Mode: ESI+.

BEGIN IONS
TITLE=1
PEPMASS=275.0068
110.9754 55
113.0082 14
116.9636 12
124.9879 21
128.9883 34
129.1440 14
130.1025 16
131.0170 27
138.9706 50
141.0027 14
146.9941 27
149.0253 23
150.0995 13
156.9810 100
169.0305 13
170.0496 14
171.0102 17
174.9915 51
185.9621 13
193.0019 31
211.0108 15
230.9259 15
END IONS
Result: Likely metal adduct ion. This scan alone may not settle the call. Eluted at 0.4 min.

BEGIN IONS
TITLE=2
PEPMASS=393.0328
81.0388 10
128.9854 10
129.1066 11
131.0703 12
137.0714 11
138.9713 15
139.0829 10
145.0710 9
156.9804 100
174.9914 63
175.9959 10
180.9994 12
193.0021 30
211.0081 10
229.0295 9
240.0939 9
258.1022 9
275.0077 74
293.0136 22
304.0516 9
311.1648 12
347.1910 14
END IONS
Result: By mass alone: 137.0714 C7H9N2O+, 131.0703 C6H11O3+. No confident formula. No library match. Eluted at 0.4 min.

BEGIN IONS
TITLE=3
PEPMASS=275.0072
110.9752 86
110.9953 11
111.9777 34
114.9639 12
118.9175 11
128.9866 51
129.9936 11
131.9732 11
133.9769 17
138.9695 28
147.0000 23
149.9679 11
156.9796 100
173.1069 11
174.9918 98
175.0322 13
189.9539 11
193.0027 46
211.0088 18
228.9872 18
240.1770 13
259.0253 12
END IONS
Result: Likely metal adduct ion. Eluted at 0.6 min.

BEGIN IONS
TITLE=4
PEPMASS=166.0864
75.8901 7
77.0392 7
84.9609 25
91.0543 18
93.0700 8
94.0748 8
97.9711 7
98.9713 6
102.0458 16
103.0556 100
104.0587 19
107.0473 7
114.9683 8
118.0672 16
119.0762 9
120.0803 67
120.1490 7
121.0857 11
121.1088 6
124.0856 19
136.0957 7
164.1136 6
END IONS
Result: Composition C9H12NO2+; not identified further. This scan alone may not settle the call. Eluted at 0.9 min.

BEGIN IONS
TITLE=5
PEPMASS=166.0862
77.0387 7 C6H5+ (loss of C3H7NO2)
84.9585 14
85.0133 3
91.0556 15
92.0552 3
93.0689 11 C7H9+ (loss of C2H3NO2)
94.0748 6
102.0467 5
103.0541 90 C8H7+ (loss of CH5NO2)
104.0574 15
105.0729 5
107.0431 4
114.0131 4
118.9654 6
119.0719 8
120.0803 100 C8H10N+ (loss of CH2O2)
121.0840 20
123.0638 5
124.0842 6
129.0276 5
139.9801 5
150.0533 3
END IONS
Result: Ion C9H12NO2+, likely [M+H]+ of C9H11NO2; structure open. This scan alone may not settle the call. Eluted at 1.1 min.

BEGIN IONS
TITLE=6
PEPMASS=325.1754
83.0885 14
91.0527 10
110.0904 9
126.0572 11
126.0906 16 C7H12NO+
136.0756 100 C8H10NO+
137.0794 11
138.0885 10
140.9698 11
145.0209 14
147.0824 12
160.1216 9
164.0714 97 C9H10NO2+
165.0730 14
181.0452 18
182.0820 24 C9H12NO3+
186.1238 10
217.1380 11
226.1264 9
246.0017 10
319.8736 10
322.8781 11
END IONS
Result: Ion C16H25N2O5+, likely [M+H]+ of C16H24N2O5; structure open. Eluted at 3.5 min.

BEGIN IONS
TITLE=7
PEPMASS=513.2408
86.0622 5
87.0428 12
101.0606 21 C5H9O2+
120.0831 5
133.0811 4
170.9922 4
172.0966 46 C8H14NO3+
186.1122 100 C9H16NO3+
187.1135 6
194.0804 9 C10H12NO3+
208.0948 15 C9H15NNaO3+
216.1606 4
268.1155 80 C11H19NNaO5+
269.1163 4
273.1950 4
293.0765 4
312.0460 4
335.0258 4
371.4457 4
378.9358 4
380.3691 4
403.2108 5 C21H32NaO6+
END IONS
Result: Tentative composition C22H38N2NaO10+. Eluted at 3.7 min.

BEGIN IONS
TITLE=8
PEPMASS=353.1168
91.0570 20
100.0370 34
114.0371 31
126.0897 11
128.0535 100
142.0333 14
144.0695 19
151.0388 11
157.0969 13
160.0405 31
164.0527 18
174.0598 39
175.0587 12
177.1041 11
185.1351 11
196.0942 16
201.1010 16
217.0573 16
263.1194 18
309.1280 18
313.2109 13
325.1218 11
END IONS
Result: Composition C16H21N2O5S+; not identified further. This scan alone may not settle the call. Eluted at 3.7 min.

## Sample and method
Organism: Rattus norvegicus
Mass spectrometer: maXis
Study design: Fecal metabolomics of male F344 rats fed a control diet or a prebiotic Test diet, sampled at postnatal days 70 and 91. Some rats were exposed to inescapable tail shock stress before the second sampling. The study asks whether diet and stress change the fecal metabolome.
Method: C18 reverse-phase LC-MS/MS, positive polarity
Material: feces
Dataset: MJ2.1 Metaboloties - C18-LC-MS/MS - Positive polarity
